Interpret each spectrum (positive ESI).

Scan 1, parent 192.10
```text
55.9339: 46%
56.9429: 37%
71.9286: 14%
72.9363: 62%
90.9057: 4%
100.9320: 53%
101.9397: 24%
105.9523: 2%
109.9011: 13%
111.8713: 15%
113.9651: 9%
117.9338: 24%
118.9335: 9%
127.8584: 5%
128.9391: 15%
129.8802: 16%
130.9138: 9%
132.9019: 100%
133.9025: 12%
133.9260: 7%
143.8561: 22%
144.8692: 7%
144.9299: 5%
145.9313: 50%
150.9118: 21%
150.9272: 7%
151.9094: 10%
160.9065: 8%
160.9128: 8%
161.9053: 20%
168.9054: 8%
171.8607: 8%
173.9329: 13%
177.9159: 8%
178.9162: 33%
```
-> Likely inorganic or metal-containing ion. Elutes at 1179 s.

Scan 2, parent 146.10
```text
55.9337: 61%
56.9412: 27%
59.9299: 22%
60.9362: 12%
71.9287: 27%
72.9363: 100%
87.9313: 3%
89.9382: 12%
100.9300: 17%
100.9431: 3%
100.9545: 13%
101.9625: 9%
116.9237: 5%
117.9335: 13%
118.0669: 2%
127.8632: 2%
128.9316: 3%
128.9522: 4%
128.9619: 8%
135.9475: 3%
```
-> Likely inorganic or metal-containing ion. Elutes at 1180 s.

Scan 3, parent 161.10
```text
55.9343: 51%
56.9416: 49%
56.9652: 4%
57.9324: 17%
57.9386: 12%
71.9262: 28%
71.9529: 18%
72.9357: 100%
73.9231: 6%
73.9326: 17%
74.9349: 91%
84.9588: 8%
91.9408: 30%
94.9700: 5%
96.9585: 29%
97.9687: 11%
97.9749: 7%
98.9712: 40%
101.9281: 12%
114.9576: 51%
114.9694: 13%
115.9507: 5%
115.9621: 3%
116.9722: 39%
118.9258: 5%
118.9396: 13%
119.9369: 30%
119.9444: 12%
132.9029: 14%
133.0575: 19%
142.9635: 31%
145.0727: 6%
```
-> Likely inorganic or metal-containing ion. Elutes at 1180 s.

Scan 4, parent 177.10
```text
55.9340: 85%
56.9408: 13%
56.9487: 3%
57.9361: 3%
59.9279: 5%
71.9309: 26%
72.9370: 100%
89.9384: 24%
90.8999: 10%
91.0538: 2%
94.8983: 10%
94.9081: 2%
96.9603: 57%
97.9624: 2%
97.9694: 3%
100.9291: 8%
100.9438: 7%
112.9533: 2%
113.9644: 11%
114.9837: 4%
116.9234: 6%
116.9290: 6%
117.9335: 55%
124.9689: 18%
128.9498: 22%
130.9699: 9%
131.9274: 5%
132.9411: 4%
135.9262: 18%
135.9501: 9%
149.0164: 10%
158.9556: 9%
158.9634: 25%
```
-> Likely inorganic or metal-containing ion. Elutes at 1180 s.

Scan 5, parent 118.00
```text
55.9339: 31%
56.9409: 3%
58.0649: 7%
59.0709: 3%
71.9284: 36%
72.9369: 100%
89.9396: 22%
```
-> Likely inorganic or metal-containing ion. Elutes at 1180 s.

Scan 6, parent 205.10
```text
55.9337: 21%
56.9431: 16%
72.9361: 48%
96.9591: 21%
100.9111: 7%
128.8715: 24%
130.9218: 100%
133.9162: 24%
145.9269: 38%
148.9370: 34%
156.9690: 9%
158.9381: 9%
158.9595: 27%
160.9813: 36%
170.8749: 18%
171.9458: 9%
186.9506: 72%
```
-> Likely inorganic or metal-containing ion. A better scan would help confirm this. Elutes at 1180 s.

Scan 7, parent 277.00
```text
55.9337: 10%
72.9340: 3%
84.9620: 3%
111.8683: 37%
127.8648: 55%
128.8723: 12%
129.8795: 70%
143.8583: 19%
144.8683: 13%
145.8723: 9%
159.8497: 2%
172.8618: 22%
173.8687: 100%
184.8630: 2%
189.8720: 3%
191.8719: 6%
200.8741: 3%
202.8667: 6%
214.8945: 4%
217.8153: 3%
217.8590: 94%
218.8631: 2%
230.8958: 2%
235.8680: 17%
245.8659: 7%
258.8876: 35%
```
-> Likely inorganic or metal-containing ion. Elutes at 1180 s.

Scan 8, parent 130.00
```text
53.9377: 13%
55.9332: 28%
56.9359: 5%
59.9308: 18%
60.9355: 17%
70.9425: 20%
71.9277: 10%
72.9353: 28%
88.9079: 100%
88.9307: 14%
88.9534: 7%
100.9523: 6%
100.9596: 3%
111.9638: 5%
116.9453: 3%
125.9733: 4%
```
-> Likely inorganic or metal-containing ion. Elutes at 1180 s.

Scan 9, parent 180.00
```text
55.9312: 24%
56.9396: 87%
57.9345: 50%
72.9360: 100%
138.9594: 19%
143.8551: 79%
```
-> Likely inorganic or metal-containing ion. Elutes at 1180 s.

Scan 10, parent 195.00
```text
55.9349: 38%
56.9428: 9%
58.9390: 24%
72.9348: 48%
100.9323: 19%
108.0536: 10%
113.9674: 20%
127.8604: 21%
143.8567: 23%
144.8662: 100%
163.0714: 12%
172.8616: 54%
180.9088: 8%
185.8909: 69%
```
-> Likely inorganic or metal-containing ion. Elutes at 1180 s.

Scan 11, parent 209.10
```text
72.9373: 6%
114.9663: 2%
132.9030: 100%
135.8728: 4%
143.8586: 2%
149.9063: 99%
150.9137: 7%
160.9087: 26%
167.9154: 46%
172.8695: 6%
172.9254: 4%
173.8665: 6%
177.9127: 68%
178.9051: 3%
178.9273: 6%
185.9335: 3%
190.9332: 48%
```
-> Likely inorganic or metal-containing ion. Elutes at 1181 s.

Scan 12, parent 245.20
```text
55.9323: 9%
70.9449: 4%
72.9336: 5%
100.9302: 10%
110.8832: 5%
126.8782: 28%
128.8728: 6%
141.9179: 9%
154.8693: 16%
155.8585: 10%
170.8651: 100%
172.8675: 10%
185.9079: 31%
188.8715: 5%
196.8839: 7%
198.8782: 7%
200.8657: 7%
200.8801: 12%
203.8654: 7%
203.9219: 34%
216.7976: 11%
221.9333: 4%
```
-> Likely inorganic or metal-containing ion. Elutes at 1181 s.

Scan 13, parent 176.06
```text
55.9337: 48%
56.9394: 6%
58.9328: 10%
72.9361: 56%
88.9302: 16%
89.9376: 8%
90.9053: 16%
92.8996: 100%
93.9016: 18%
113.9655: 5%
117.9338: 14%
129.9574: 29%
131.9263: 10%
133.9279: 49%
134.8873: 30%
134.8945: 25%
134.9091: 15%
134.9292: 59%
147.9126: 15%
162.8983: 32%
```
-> Likely inorganic or metal-containing ion. Elutes at 1181 s.

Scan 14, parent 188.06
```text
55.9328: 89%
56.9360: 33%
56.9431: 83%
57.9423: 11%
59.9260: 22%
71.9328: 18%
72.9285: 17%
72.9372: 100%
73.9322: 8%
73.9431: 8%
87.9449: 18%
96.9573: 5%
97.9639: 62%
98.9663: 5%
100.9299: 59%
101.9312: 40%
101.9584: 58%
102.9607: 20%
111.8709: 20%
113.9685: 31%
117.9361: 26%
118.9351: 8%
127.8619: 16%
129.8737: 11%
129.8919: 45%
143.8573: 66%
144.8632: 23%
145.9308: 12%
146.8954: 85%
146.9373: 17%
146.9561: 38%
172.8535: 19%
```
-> Likely inorganic or metal-containing ion. Elutes at 1181 s.

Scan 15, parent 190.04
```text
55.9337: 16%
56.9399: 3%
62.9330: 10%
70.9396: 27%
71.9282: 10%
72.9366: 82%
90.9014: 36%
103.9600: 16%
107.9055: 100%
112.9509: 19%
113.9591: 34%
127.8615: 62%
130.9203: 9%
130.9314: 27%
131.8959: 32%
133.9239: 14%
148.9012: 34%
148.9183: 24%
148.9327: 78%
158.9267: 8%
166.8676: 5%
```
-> Likely inorganic or metal-containing ion. Elutes at 1181 s.

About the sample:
Organism or sample type: Mus musculus
Instrument: ABI Sciex 5600 TripleTOF
Run details: material: serum; treatment: PCB126; genotype: wild type; chromatography: Reversed phase; ACQUITY UPLC BEH C18 (100 x 2.1mm,1.7um)
Dataset: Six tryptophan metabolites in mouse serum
